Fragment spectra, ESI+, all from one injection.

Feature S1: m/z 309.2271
117.0911:100[C6H13O2+] 119.0856:10[C9H11+] 143.0858:9[C11H11+] 145.1013:10[C11H13+] 157.1014:9[C12H13+] 159.1172:11[C12H15+] 161.0961:11[C11H13O+] 171.1169:9 175.1120:9 175.1331:19[C9H19O3+] 185.0962:9 189.0909:15 203.1064:16 217.1223:12 231.1010:15 245.1172:12 249.0332:9 249.1094:8 263.1286:11 273.1490:9 291.1264:15 309.2252:11[C15H33O6+ precursor]
Which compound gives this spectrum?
Tentatively PPG (5), CC(O)COC(C)COC(C)COC(C)COC(C)CO or a related isomer (C15H32O6, [M+H]+). Eluted at 330 s.

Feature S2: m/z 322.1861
83.0493:6[C5H7O+] 89.0598:6[C4H9O2+] 101.0598:4 111.0441:15[C6H7O2+] 122.0601:2 127.0754:4 129.0547:5[C6H9O3+] 133.0859:2 155.0703:100[C8H11O3+] 173.0810:61[C8H13O4+] 199.0962:3 217.1072:34[C10H17O5+] 261.1333:10[C12H21O6+ (C2H7NO lost)] 290.1031:2 304.1563:3 305.1598:88[C14H25O7+ (NH3 lost)]
Identity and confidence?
Tentatively 1,4,7,10,13-pentaoxacyclononadecane-14,19-dione, O=C1CCCCC(=O)OCCOCCOCCOCCO1 (C14H24O7, [M+NH4]+). Eluted at 334 s.
Chance of each structure for C14H24O7 [M+NH4]+: 1,4,7,10,13-pentaoxacyclononadecane-14,19-dione, O=C1CCCCC(=O)OCCOCCOCCOCCO1 (0.53); not listed (0.47)

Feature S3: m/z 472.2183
99.0441:52[C5H7O2+] 285.1124:51 313.1439:57[C19H21O4+] 327.1231:52[C19H19O5+] 331.1178:55 341.1385:61[C20H21O5+] 345.1335:52[C19H21O6+] 359.1120:63[C19H19O7+] 359.1496:79[C20H23O6+] 373.1658:67[C21H25O6+ (CH9NO4 lost)] 377.1233:84[C19H21O8+ (C3H13NO2 lost)] 377.1608:54[C20H25O7+ (C2H9NO3 lost)] 387.1466:56 391.1389:78[C20H23O8+ (C2H11NO2 lost)] 391.1766:55[C21H27O7+ (CH7NO3 lost)] 401.1598:63[C22H25O7+ (H9NO3 lost)] 405.1173:68 405.1566:56 409.1451:55 419.1748:100 437.1420:91 437.1847:80
Which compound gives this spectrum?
Ion C22H34NO10+, likely [M+NH4]+ of C22H30O10; structure open. Eluted at 325 s.

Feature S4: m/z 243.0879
107.0856:1 109.0649:1 109.1012:1 119.0856:1[C9H11+] 121.1012:1 123.0804:2 137.0963:1 147.0805:1[C10H11O+ (C2N4O lost)] 151.0755:1 165.0911:2 172.0870:16[C10H10N3+ (C2HNO2 lost)] 174.1027:1 179.1068:1 183.1015:2 193.0860:1 197.1170:1 198.0662:2[C11H8N3O+ (CH3NO lost)] 200.0818:3[C11H10N3O+ (HNCO lost)] 211.0954:1 216.0770:15[C11H10N3O2+ (HCN lost)] 218.0924:1 243.0878:100[C12H11N4O2+ precursor]
Identity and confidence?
[M+H]+ of C12H10N4O2; probably lumichrome, Cc1cc2nc3[nH]c(=O)[nH]c(=O)c3nc2cc1C or a near isomer. Class: Pteridines and derivatives. Eluted at 321 s.

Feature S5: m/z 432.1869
231.1015:48[C14H15O3+] 245.1173:39 259.0973:47 273.1130:49[C16H17O4+] 277.1077:48 287.0927:39[C16H15O5+] 287.1283:34[C17H19O4+] 291.1234:52[C16H19O5+] 301.1079:41[C17H17O5+] 305.1029:47[C16H17O6+] 305.1390:40[C17H21O5+] 319.1182:78[C17H19O6+] 323.1129:34[C16H19O7+] 333.1342:46[C18H21O6+ (CH9NO4 lost)] 337.1292:80[C17H21O7+ (C2H9NO3 lost)] 347.1132:45[C18H19O7+ (CH11NO3 lost)] 351.1449:60[C18H23O7+ (CH7NO3 lost)] 365.1240:80[C18H21O8+ (CH9NO2 lost)] 369.1555:38[C18H25O8+ (CH5NO2 lost)] 379.1393:71[C19H23O8+ (2 H2O + NH3 lost)] 383.1331:47[C18H23O9+ (CH7NO lost)] 397.1479:100
Best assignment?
Ion C19H30NO10+, likely [M+NH4]+ of C19H26O10; structure open. Eluted at 328 s.

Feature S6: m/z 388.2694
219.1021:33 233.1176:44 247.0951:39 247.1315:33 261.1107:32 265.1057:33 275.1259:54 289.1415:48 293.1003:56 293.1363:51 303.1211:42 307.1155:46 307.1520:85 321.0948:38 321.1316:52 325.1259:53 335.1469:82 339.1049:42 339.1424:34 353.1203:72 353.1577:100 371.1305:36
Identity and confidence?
Tentative composition C20H38NO6+. A better scan would help confirm this. Much of the strong signal is not assigned to this ion. Eluted at 333 s.

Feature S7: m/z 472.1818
271.0967:52 313.1438:58[C19H21O4+] 317.1023:54 317.1390:54[C18H21O5+] 331.1179:60[C18H19O6+] 341.1389:58[C20H21O5+] 345.1336:64[C19H21O6+] 359.1122:63[C19H19O7+] 359.1495:84[C20H23O6+] 373.1659:80 377.1232:77[C19H21O8+ (C2H9NO3 lost)] 387.1451:57 391.1382:79[C20H23O8+ (CH7NO3 lost)] 391.1767:65 401.1608:56 405.1166:56 405.1564:66 409.1454:61 419.1304:55 419.1709:100 437.1319:94 437.1950:75
Identity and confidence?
Ion C21H30NO11+, likely [M+NH4]+ of C21H26O11; structure open. Eluted at 325 s.

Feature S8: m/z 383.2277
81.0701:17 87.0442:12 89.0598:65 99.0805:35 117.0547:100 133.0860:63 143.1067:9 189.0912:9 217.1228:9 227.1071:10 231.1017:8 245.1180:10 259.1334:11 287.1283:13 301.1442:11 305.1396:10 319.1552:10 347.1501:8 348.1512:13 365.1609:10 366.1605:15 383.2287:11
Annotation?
Small ions: 143.1067 C8H15O2+, 133.0860 C6H13O3+, 117.0547 C5H9O3+, 99.0805 C6H11O+, 89.0598 C4H9O2+, 87.0442 C4H7O2+, 81.0701 C6H9+. Formula candidates: C17H35O9+, score 0.26. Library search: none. Eluted at 330 s.

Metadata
Source given for the study: environmental samples
Acquired on: Q Exactive
Study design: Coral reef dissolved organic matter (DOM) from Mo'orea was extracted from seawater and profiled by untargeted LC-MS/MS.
Method: Q Exactive LC-MS/MS, PPL extract
Setting: coral reef, Mo'orea
Material: seawater DOM (PPL extract)
Dataset: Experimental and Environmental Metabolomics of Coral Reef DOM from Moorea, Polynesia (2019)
